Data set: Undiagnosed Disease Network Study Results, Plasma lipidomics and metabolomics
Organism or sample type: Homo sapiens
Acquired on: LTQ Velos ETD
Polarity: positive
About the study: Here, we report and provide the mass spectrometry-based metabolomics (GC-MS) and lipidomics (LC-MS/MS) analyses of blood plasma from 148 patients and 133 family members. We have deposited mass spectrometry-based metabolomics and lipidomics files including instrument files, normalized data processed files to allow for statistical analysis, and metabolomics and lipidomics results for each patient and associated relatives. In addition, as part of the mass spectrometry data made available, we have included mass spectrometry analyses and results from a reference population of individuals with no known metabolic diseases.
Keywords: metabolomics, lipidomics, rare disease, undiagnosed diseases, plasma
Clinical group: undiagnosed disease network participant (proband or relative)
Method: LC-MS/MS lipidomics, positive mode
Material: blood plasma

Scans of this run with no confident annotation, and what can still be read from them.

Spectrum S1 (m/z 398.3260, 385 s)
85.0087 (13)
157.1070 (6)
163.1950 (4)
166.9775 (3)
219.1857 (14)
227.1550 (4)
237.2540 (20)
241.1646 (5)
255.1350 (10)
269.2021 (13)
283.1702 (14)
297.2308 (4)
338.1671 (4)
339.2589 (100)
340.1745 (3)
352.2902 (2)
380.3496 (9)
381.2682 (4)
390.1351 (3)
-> Tentative composition C23H44NO4+. Much of the strong signal is not assigned to this ion.

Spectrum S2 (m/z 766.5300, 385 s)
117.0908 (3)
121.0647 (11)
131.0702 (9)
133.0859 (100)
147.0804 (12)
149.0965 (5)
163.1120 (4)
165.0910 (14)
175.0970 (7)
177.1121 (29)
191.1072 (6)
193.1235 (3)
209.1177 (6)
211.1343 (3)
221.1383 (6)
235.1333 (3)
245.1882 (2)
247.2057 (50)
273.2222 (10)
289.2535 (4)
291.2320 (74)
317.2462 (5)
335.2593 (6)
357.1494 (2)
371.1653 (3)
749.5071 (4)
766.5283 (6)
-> Tentatively CCCCCCCCCc1ccc(OCCOCCOCCOCCOCCOCCOCCOCCOCCOCCOCCOCCO)cc1 or a related isomer (C39H72O13, [M+NH4]+). Likely class: Phenol ethers. (p = 0.53).
Chance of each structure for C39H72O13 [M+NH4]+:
- CCCCCCCCCc1ccc(OCCOCCOCCOCCOCCOCCOCCOCCOCCOCCOCCOCCO)cc1 (0.36)
- CCC(C)CCC(CC)c1ccc(OCCOCCOCCOCCOCCOCCOCCOCCOCCOCCOCCOCCO)cc1 (0.04)
- CCCCCCC(C)(C)c1ccc(OCCOCCOCCOCCOCCOCCOCCOCCOCCOCCOCCOCCO)cc1 (0.03)
- something else (0.57)
Peaks:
- m/z 121.0647 C8H9O+
- m/z 131.0702 C6H11O3+
- m/z 133.0859 C6H13O3+
- m/z 147.0804 C10H11O+
- m/z 149.0965 C10H13O+
- m/z 165.0910 C10H13O2+
- m/z 175.0970 C8H15O4+
- m/z 177.1121 C8H17O4+
- m/z 191.1072 C12H15O2+
- m/z 209.1177 C12H17O3+
- m/z 221.1383 C10H21O5+
- m/z 247.2057 C17H27O+
- m/z 273.2222 C19H29O+
- m/z 291.2320 C19H31O2+
- m/z 335.2593 C21H35O3+
- m/z 766.5283 C39H76NO13+ (precursor)

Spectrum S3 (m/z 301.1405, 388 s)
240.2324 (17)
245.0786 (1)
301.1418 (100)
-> Composition C16H22NaO4+; not identified further. Another ion of the same compound would help confirm this.

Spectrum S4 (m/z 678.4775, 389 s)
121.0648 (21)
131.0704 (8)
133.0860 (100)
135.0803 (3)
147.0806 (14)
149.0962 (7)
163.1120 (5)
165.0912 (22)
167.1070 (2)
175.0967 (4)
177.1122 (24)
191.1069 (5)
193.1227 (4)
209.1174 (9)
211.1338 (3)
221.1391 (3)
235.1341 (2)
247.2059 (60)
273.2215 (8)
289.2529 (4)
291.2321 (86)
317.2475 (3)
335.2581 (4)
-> Tentatively CCCCCCCCCc1ccc(OCCOCCOCCOCCOCCOCCOCCOCCOCCOCCO)cc1 or a related isomer (C35H64O11, [M+NH4]+). Likely class: Phenol ethers. (p = 0.53).
Chance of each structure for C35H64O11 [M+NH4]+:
- CCCCCCCCCc1ccc(OCCOCCOCCOCCOCCOCCOCCOCCOCCOCCO)cc1 (0.34)
- CC(C)CC(C)CC(C)c1ccc(OCCOCCOCCOCCOCCOCCOCCOCCOCCOCCO)cc1 (0.06)
- CCC(C)CCC(CC)c1ccc(OCCOCCOCCOCCOCCOCCOCCOCCOCCOCCO)cc1 (0.06)
- CCCCCCC(C)(C)c1ccc(OCCOCCOCCOCCOCCOCCOCCOCCOCCOCCO)cc1 (0.04)
- CC(C)CCCCCCc1ccc(OCCOCCOCCOCCOCCOCCOCCOCCOCCOCCO)cc1 (0.03)
- something else (0.47)
Peaks:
- m/z 121.0648 C8H9O+
- m/z 131.0704 C6H11O3+
- m/z 133.0860 C6H13O3+
- m/z 147.0806 C10H11O+
- m/z 149.0962 C10H13O+
- m/z 163.1120 C11H15O+
- m/z 165.0912 C10H13O2+
- m/z 177.1122 C8H17O4+
- m/z 191.1069 C12H15O2+
- m/z 209.1174 C12H17O3+
- m/z 247.2059 C17H27O+
- m/z 273.2215 C19H29O+
- m/z 289.2529 C20H33O+
- m/z 291.2321 C19H31O2+

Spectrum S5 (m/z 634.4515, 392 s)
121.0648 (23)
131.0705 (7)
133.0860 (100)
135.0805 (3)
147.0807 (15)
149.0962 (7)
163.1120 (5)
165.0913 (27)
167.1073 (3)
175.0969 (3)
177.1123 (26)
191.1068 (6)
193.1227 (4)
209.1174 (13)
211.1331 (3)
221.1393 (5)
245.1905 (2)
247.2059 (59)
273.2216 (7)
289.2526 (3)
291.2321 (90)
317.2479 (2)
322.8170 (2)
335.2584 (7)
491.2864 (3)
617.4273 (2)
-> [M+NH4]+ of C33H60O10; best candidate, uncertain: Nonoxynol-9, CCCCCCCCCc1ccc(OCCOCCOCCOCCOCCOCCOCCOCCOCCO)cc1. Likely class: Phenol ethers. (p = 0.52).
Chance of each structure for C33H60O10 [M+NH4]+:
- Nonoxynol-9, CCCCCCCCCc1ccc(OCCOCCOCCOCCOCCOCCOCCOCCOCCO)cc1 (0.52)
- CCC(C)CCC(CC)c1ccc(OCCOCCOCCOCCOCCOCCOCCOCCOCCO)cc1 (0.07)
- CCC(C)CC(C)(CC)c1ccc(OCCOCCOCCOCCOCCOCCOCCOCCOCCO)cc1 (0.06)
- CCCCCCC(C)(C)c1ccc(OCCOCCOCCOCCOCCOCCOCCOCCOCCO)cc1 (0.05)
- something else (0.30)
Peaks:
- m/z 121.0648 C8H9O+
- m/z 131.0705 C6H11O3+
- m/z 133.0860 C6H13O3+
- m/z 147.0807 C10H11O+
- m/z 149.0962 C10H13O+
- m/z 163.1120 C11H15O+
- m/z 165.0913 C10H13O2+
- m/z 177.1123 C8H17O4+
- m/z 191.1068 C12H15O2+
- m/z 209.1174 C12H17O3+
- m/z 221.1393 C10H21O5+
- m/z 247.2059 C17H27O+
- m/z 273.2216 C19H29O+
- m/z 291.2321 C19H31O2+
- m/z 335.2584 C21H35O3+

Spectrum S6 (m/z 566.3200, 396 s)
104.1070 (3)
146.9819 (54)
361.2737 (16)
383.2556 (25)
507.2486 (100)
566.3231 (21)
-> Probably LPC 20:4, C28H50NO7P, as [M+Na]+. (p = 0.85).
Peaks:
- m/z 146.9819 C2H5NaO4P+
- m/z 361.2737 C23H37O3+
- m/z 507.2486 C25H41NaO7P+ (C3H9N lost)
- m/z 566.3231 C28H50NNaO7P+ (precursor)

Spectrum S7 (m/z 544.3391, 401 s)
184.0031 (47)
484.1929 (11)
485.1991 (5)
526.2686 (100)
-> Composition C28H51NO7P+; not identified further. A better scan would help confirm this. Much of the strong signal is not assigned to this ion.

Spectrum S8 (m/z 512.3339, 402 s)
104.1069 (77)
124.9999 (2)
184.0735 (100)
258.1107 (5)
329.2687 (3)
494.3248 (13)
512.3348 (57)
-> Tentatively the lipid LPC 16:0;O (C24H50NO8P, [M+H]+). (p = 0.99).
Peaks:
- m/z 104.1069 C5H14NO+
- m/z 184.0735 C5H15NO4P+
- m/z 258.1107 C8H21NO6P+
- m/z 494.3248 C24H49NO7P+ (H2O lost)
- m/z 512.3348 C24H51NO8P+ (precursor)

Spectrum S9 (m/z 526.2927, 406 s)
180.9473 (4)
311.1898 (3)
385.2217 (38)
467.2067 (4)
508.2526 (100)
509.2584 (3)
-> Tentative composition C27H45NO7P+. A better scan would help confirm this. Much of the strong signal is not assigned to this ion.

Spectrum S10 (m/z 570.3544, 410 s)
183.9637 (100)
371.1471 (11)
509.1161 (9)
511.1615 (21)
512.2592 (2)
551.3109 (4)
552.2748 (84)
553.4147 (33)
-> Tentative composition C30H53NO7P+. Much of the strong signal is not assigned to this ion.

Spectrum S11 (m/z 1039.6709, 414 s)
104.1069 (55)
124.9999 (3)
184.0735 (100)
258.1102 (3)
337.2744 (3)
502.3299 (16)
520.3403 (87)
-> Tentative composition C52H101N2O14P2+. Likely class: Glycerophospholipids. (p = 0.84).
Peaks:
- m/z 104.1069 C5H14NO+
- m/z 184.0735 C5H15NO4P+
- m/z 502.3299 C26H49NO6P+

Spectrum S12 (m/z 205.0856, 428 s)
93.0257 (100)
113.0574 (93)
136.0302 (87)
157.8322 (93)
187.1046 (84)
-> Tentative composition C12H13O3+. A better scan would help confirm this.

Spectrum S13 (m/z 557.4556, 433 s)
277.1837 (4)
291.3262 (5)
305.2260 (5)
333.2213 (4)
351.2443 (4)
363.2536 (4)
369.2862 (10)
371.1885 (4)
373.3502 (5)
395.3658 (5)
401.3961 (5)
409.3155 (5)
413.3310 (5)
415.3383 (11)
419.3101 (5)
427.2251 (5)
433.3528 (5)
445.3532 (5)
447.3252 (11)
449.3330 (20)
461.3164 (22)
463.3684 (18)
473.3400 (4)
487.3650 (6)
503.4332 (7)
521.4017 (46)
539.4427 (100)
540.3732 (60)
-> Tentative composition C36H61O4+. Much of the strong signal is not assigned to this ion.

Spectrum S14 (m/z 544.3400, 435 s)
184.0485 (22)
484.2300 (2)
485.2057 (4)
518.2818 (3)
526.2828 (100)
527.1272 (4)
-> Composition C28H51NO7P+; not identified further. A better scan would help confirm this. Much of the strong signal is not assigned to this ion.

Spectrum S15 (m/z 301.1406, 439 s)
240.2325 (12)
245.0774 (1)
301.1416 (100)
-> Composition C16H22NaO4+; not identified further. Another ion of the same compound would help confirm this.

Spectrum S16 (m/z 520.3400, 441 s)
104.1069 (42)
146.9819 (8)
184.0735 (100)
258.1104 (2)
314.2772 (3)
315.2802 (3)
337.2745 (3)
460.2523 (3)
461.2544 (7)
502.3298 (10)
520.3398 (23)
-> C26H51NO7P+; most likely C26H50NO7P as [M+H]+. No structure assigned. Likely class: Glycerophospholipids. (p = 0.95).
Peaks:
- m/z 104.1069 C5H14NO+
- m/z 184.0735 C5H15NO4P+
- m/z 502.3298 C26H49NO6P+ (H2O lost)
- m/z 520.3398 C26H51NO7P+ (precursor)

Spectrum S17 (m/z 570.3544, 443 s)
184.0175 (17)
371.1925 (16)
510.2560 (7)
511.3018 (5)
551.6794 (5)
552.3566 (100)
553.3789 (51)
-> Composition C30H53NO7P+; not identified further. A better scan would help confirm this. Much of the strong signal is not assigned to this ion.

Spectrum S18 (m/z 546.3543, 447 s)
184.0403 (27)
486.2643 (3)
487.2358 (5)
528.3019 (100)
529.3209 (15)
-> Composition C28H53NO7P+; not identified further. A better scan would help confirm this. Much of the strong signal is not assigned to this ion.

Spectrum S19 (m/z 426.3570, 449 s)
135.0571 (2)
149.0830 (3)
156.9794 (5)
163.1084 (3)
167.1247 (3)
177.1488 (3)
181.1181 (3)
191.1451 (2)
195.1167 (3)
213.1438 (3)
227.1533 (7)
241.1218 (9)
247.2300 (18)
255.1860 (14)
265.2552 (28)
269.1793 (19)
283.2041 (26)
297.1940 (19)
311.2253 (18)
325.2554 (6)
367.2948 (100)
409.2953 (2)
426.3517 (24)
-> Tentative composition C25H48NO4+. A better scan would help confirm this. Much of the strong signal is not assigned to this ion.
